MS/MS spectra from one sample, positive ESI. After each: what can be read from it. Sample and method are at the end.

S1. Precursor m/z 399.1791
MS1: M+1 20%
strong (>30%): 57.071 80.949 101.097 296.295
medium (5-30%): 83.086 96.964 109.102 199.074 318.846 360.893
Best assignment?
Composition C18H32KO7+; not identified further. This ion alone may not settle the call. Some main peaks are unassigned, so the spectrum may be mixed. RT = 96 s CE 27.5.

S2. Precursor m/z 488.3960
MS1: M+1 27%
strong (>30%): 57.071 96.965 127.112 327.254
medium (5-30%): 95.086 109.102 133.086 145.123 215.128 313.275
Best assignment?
Composition C27H54NO6+; not identified further. RT = 96 s CE 27.5.
Assigned peaks: 57.071 C4H9+; 95.086 C7H11+; 109.102 C8H13+; 127.112 C8H15O+; 145.123 C8H17O2+; 215.128 C11H19O4+; 313.275 C19H37O3+

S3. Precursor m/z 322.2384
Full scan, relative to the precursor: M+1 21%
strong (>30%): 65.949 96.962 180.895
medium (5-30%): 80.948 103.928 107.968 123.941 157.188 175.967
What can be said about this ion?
Best ion formula, uncertain: C19H32NO3+. A better scan would help confirm this. Some main peaks are unassigned, so the spectrum may be mixed. RT = 97 s CE 27.5.

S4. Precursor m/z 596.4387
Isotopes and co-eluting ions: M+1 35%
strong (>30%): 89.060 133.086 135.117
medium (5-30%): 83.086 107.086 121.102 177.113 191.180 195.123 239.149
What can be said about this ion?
Best ion formula, uncertain: C30H62NO10+. RT = 98 s CE 27.5.
Assigned peaks: 83.086 C6H11+; 89.060 C4H9O2+; 107.086 C8H11+; 133.086 C6H13O3+; 177.113 C8H17O4+; 191.180 C14H23+; 195.123 C8H19O5+; 239.149 C10H23O6+

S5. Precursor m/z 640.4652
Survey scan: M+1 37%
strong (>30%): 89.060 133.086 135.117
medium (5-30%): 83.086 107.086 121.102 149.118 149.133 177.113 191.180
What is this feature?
Best ion formula, uncertain: C32H66NO11+. This spectrum alone may not be enough to confirm it. RT = 98 s CE 27.5.
Assigned peaks: 83.086 C6H11+; 89.060 C4H9O2+; 107.086 C8H11+; 133.086 C6H13O3+; 177.113 C8H17O4+; 191.180 C14H23+

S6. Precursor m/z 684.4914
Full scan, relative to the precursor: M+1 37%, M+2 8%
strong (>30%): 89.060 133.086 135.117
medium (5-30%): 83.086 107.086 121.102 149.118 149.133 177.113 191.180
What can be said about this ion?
Likely formula C34H66O12 ([M+NH4]+, ion C34H70NO12+). RT = 98 s CE 27.5.
Structure candidates for C34H66O12 [M+NH4]+, most likely first: CC(C)CC(C)(C#CC(C)(CC(C)C)OCCOCCOCCOCCOCCO)OCCOCCOCCOCCOCCO, p=35%; other, p=65%
Assigned peaks: 83.086 C6H11+; 89.060 C4H9O2+; 107.086 C8H11+; 133.086 C6H13O3+; 177.113 C8H17O4+; 191.180 C14H23+

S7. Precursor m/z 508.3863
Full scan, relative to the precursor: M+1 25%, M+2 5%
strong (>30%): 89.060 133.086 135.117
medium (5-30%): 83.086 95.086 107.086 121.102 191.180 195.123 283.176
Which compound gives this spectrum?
Likely formula C26H50O8 ([M+NH4]+, ion C26H54NO8+). RT = 100 s CE 27.5.
Assigned peaks: 83.086 C6H11+; 89.060 C4H9O2+; 95.086 C7H11+; 107.086 C8H11+; 133.086 C6H13O3+; 191.180 C14H23+; 195.123 C8H19O5+

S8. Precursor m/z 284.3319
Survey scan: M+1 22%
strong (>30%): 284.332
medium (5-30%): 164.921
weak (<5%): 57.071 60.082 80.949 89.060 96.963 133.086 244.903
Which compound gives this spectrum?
Composition C19H42N+; not identified further. A better scan would help confirm this. RT = 100 s CE 27.5.

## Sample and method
Source: Homo sapiens
MS platform: Thermo Q Exactive Orbitrap
Material: adipose tissue
Clinical group: healthy
Extract: hexane phase (neutral lipids)
Sample: sample source: Abdominal WAT; extraction phase: HEX; chromatography: Reversed phase; Thermo Accucore C18 (150 x 2.1mm,2.6um)
Dataset: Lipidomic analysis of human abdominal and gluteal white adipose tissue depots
